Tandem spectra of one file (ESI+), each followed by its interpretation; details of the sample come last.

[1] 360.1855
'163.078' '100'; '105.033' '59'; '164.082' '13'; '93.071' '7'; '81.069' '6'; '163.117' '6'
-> Composition C20H26NO5+; not identified further. Some main peaks are unassigned, so the spectrum may be mixed. Eluted at 4.4 min.

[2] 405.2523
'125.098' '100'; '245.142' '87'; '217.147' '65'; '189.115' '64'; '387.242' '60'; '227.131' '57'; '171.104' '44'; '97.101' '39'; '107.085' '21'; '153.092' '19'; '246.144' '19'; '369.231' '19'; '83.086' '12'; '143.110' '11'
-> Ion formula probably C20H37O8+. Eluted at 4.7 min.
Annotated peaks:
- 83.086: C6H11+
- 97.101: C7H13+
- 107.085: C8H11+
- 125.098: C8H13O+
- 153.092: C9H13O2+
- 171.104: C9H15O3+
- 245.142: C12H21O5+ (C8H16O3 lost)
- 369.231: C20H33O6+ (2 H2O lost)
- 387.242: C20H35O7+ (H2O lost)

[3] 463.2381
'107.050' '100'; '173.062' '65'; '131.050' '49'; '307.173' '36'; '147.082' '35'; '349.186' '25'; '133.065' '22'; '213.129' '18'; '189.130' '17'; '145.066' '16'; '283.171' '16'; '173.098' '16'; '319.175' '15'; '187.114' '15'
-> Tentatively OCC1OC(OC(CCCCc2ccc(O)cc2)CCc2ccc(O)cc2)C(O)C(O)C1O or a related isomer (C25H34O8, [M+H]+). A better scan would help confirm this. Confidence 0.57. Eluted at 4.2 min.
Annotated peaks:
- 107.050: C7H7O+
- 131.050: C9H7O+
- 133.065: C9H9O+
- 145.066: C10H9O+
- 147.082: C10H11O+
- 173.098: C12H13O+
- 187.114: C13H15O+
- 189.130: C13H17O+
- 213.129: C15H17O+
- 283.171: C19H23O2+ (C6H12O6 lost)
- 307.173: C14H27O7+ (C11H8O lost)
- 319.175: C15H27O7+ (C10H8O lost)
- 349.186: C16H29O8+ (C9H6 lost)

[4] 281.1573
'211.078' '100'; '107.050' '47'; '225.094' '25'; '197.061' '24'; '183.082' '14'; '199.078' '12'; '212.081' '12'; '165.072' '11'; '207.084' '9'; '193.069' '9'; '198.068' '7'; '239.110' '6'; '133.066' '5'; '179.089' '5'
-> C19H21O2+; most likely C19H20O2 as [M+H]+. No structure assigned. Confidence 0.77. Eluted at 4.3 min.
Annotated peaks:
- 107.050: C7H7O+ (C12H14O lost)
- 133.066: C9H9O+ (C10H12O lost)
- 183.082: C13H11O+ (C6H10O lost)
- 197.061: C13H9O2+ (C6H12 lost)
- 211.078: C14H11O2+ (C5H10 lost)
- 225.094: C15H13O2+ (C4H8 lost)
- 239.110: C16H15O2+ (C3H6 lost)

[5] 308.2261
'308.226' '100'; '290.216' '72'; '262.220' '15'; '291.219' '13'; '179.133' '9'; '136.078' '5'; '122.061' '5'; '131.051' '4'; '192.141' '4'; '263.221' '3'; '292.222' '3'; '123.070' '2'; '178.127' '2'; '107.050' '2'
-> Composition C18H30NO3+; not identified further. A better scan would help confirm this. Eluted at 4.2 min.

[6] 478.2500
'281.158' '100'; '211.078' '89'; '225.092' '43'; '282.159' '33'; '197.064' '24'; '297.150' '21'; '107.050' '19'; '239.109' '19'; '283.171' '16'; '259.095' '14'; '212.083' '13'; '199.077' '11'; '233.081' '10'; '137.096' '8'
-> Ion formula probably C25H36NO8+. A better scan would help confirm this. Confidence 0.78. Eluted at 4.3 min.
Annotated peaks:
- 107.050: C7H7O+
- 137.096: C9H13O+
- 197.064: C6H13O7+
- 199.077: C13H11O2+
- 211.078: C14H11O2+
- 225.092: C15H13O2+
- 233.081: C13H13O4+
- 239.109: C16H15O2+
- 259.095: C15H15O4+
- 281.158: C12H25O7+ (C13H11NO lost)
- 282.159: C11H24NO7+ (C14H12O lost)
- 283.171: C19H23O2+ (C6H13NO6 lost)
- 297.150: C19H21O3+ (C6H15NO5 lost)

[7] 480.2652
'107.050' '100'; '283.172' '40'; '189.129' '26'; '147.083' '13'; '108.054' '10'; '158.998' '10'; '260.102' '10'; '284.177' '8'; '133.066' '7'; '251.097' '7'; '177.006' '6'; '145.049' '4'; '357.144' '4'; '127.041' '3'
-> Tentatively OCC1OC(OC(CCCCc2ccc(O)cc2)CCc2ccc(O)cc2)C(O)C(O)C1O or a related isomer (C25H34O8, [M+NH4]+). Likely class: Diarylheptanoids. Confidence 0.68. Eluted at 4.2 min.
Annotated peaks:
- 107.050: C7H7O+
- 133.066: C9H9O+
- 145.049: C6H9O4+
- 189.129: C13H17O+
- 283.172: C19H23O2+ (C6H15NO6 lost)
Structure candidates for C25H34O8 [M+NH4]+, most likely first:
- OCC1OC(OC(CCCCc2ccc(O)cc2)CCc2ccc(O)cc2)C(O)C(O)C1O: 0.68
- OCC1OC(Oc2ccc(CCCCC(O)CCc3ccc(O)cc3)cc2)C(O)C(O)C1O: 0.03
- other: 0.29

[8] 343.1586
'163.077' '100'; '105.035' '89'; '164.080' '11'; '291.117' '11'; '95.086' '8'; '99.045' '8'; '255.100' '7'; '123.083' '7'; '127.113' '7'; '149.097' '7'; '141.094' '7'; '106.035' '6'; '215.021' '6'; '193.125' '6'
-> [M+H]+ of C20H22O5; probably Di(propylene glycol) dibenzoate, CC(COCC(C)OC(=O)c1ccccc1)OC(=O)c1ccccc1 or a near isomer. A better scan would help confirm this. Confidence 0.71. Eluted at 4.4 min.
Annotated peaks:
- 95.086: C7H11+
- 99.045: C5H7O2+
- 105.035: C7H5O+
- 127.113: C8H15O+
- 149.097: C10H13O+ (C10H10O4 lost)
- 163.077: C10H11O2+ (C10H12O3 lost)
- 255.100: C16H15O3+ (C4H8O2 lost)
Structure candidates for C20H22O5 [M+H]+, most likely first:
- Di(propylene glycol) dibenzoate, CC(COCC(C)OC(=O)c1ccccc1)OC(=O)c1ccccc1: 0.44
- 2-(2-benzoyloxypropoxy)propyl benzoate, CC(COC(=O)c1ccccc1)OCC(C)OC(=O)c1ccccc1: 0.14
- 3-(3-benzoyloxypropoxy)propyl benzoate, O=C(OCCCOCCCOC(=O)c1ccccc1)c1ccccc1: 0.11
- 2-(1-benzoyloxypropan-2-yloxy)propyl benzoate, CC(COC(=O)c1ccccc1)OC(C)COC(=O)c1ccccc1: 0.04
- other: 0.27

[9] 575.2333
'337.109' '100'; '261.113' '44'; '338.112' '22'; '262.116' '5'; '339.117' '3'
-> Ion formula probably C31H36NaO9+. Confidence 0.60. Eluted at 4.6 min.

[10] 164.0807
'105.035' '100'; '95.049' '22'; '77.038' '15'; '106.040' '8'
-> Composition C10H11O2+; not identified further. The selected precursor is its M+1 isotope peak. Confidence 0.91. Eluted at 4.5 min.

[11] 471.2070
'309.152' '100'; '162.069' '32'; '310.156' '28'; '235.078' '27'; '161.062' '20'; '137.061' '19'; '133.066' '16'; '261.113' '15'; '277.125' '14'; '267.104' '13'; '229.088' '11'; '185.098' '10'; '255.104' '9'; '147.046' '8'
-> Ion formula probably C26H31O8+. Eluted at 4.4 min.

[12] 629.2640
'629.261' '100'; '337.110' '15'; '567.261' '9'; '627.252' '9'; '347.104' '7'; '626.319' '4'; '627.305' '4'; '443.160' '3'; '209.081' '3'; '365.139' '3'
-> C31H42NaO12+; most likely C31H42O12 as [M+Na]+. No structure assigned. This ion alone may not settle the call. Confidence 0.80. Eluted at 4.4 min.
Annotated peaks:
- 443.160: C20H27O11+ (C11H15NaO lost)
- 567.261: C30H40NaO9+ (CH2O3 lost)
- 629.261: precursor

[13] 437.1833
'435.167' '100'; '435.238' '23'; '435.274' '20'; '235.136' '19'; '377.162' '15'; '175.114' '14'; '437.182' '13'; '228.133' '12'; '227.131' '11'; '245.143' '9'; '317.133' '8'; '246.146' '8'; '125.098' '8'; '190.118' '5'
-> C20H30NaO9+; most likely C20H30O9 as [M+Na]+. No structure assigned. Some main peaks are unassigned, so the spectrum may be mixed. Eluted at 4.8 min.

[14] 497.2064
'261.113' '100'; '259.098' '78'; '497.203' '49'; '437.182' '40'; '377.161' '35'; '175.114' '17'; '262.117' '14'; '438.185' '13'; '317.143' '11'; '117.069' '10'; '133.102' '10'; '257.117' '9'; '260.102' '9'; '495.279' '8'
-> Losses from the precursor: C2H4O2 to 437.182, C6H12O6 to 317.143. Eluted at 4.8 min.

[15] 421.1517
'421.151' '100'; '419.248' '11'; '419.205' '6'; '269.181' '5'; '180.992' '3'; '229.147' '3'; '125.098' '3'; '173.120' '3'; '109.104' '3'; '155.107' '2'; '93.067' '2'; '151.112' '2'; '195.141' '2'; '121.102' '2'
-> Ion formula probably C19H26NaO9+. A better scan would help confirm this. Eluted at 4.5 min.

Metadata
Organism: Homo sapiens
MS platform: maXis
Preparation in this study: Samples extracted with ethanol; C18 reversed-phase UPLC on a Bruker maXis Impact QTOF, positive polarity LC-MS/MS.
Method: C18 RP-UPLC maXis Impact positive mode
Clinical group: healthy late preterm infant
Material: skin swab
Tags: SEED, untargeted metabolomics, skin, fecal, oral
